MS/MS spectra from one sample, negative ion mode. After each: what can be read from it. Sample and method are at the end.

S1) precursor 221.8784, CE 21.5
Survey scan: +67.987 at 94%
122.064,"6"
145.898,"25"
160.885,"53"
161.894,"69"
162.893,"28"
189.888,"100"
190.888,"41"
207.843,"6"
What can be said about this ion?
Likely inorganic or metal-containing ion. tR 2089 s.

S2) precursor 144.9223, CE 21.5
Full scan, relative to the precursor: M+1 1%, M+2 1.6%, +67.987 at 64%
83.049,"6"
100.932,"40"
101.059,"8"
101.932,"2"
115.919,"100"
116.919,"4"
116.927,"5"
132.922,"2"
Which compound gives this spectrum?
Likely inorganic or metal-containing ion. tR 2092 s.

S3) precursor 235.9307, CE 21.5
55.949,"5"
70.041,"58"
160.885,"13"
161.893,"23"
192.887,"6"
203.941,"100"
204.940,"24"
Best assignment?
Likely inorganic or metal-containing ion. tR 2095 s.

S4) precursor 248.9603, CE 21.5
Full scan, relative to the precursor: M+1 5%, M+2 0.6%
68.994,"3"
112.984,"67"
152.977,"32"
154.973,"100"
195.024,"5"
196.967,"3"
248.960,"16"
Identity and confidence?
Likely inorganic or metal-containing ion. tR 2090 s.

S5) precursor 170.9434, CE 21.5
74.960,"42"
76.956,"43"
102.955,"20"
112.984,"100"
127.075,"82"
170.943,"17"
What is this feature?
Likely inorganic or metal-containing ion. The spectrum may be mixed. tR 2091 s.

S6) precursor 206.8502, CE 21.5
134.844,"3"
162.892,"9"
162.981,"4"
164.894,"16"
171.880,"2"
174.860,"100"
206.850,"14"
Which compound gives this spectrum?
Likely inorganic or metal-containing ion. tR 2093 s.

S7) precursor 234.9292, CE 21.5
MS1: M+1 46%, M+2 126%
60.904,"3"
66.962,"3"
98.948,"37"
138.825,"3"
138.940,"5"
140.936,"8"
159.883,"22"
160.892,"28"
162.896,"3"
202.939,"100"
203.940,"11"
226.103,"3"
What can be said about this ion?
Likely inorganic or metal-containing ion. tR 2091 s.

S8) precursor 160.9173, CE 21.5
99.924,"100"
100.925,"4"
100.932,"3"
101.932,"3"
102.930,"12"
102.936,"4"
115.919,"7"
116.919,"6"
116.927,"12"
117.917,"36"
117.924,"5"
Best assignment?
Likely inorganic or metal-containing ion. The spectrum may be mixed. tR 2089 s.

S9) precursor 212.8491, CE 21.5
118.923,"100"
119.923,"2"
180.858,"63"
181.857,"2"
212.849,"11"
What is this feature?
Likely inorganic or metal-containing ion. The spectrum may be mixed. tR 2092 s.

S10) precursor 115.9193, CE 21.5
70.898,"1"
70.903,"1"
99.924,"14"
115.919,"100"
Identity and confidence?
Likely inorganic or metal-containing ion. A better scan would help confirm this. tR 2090 s.

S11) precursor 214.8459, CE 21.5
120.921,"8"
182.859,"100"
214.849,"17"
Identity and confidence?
Likely inorganic or metal-containing ion. A better scan would help confirm this. The spectrum may be mixed. tR 2095 s.

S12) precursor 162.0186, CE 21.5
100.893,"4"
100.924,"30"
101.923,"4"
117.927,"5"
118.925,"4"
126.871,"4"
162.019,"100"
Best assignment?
Likely inorganic or metal-containing ion. The spectrum may be mixed. tR 2095 s.

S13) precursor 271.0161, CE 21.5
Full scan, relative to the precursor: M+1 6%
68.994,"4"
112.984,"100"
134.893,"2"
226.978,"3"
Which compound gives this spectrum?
Likely inorganic or metal-containing ion. tR 2093 s.

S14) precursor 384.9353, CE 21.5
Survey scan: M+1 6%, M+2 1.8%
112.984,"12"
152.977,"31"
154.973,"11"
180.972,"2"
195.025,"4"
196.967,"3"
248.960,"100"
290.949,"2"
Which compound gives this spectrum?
Likely inorganic or metal-containing ion. tR 2095 s.

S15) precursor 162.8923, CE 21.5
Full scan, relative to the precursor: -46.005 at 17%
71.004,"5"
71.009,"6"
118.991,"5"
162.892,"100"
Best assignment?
Likely inorganic or metal-containing ion. A better scan would help confirm this. tR 2096 s.

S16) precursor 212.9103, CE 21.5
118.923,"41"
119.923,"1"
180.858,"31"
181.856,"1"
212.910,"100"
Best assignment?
Likely inorganic or metal-containing ion. tR 2093 s.

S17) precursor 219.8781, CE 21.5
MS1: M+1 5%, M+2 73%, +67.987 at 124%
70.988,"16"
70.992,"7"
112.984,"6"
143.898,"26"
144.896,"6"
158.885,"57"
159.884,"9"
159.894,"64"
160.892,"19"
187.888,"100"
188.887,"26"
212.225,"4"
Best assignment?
Likely inorganic or metal-containing ion. tR 2089 s.

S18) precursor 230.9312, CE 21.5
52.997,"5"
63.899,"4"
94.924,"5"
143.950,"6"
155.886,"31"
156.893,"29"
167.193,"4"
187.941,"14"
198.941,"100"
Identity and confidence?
Likely inorganic or metal-containing ion. tR 2093 s.

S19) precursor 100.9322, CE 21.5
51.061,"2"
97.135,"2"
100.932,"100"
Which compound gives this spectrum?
Likely inorganic or metal-containing ion. A better scan would help confirm this. tR 2092 s.

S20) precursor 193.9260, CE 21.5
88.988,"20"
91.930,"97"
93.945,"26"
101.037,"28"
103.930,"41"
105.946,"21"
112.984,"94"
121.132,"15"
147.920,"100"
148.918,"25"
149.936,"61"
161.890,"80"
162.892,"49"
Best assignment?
Likely inorganic or metal-containing ion. The spectrum may be mixed. tR 2093 s.

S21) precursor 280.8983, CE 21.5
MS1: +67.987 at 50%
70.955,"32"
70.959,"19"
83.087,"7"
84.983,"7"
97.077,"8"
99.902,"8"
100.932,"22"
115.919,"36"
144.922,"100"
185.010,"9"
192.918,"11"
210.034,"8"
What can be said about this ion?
Likely inorganic or metal-containing ion. tR 2096 s.

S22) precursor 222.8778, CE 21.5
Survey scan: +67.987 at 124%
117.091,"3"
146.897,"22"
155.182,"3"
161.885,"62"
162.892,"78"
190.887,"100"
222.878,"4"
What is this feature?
Likely inorganic or metal-containing ion. tR 2092 s.

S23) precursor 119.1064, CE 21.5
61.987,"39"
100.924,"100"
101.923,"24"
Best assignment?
Likely inorganic or metal-containing ion. A better scan would help confirm this. The spectrum may be mixed. tR 2094 s.

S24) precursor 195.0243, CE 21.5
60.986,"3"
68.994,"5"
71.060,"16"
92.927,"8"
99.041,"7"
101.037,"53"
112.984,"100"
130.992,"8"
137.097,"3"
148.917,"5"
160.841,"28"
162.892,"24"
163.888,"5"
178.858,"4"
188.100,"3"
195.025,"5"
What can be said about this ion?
Likely inorganic or metal-containing ion. The spectrum may be mixed. tR 2091 s.

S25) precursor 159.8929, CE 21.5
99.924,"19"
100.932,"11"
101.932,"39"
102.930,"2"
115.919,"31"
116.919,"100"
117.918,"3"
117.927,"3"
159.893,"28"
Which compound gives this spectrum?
Likely inorganic or metal-containing ion. The spectrum may be mixed. tR 2096 s.

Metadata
Organism or sample type: Solanum lycopersicum
Instrument: Thermo Q Exactive Plus Orbitrap
Strain: Moneymaker
Material: roots
Method: C30 reversed phase, negative mode
Extract: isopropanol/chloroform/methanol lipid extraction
Treatment: hypoxia (48 h waterlogging)
Project: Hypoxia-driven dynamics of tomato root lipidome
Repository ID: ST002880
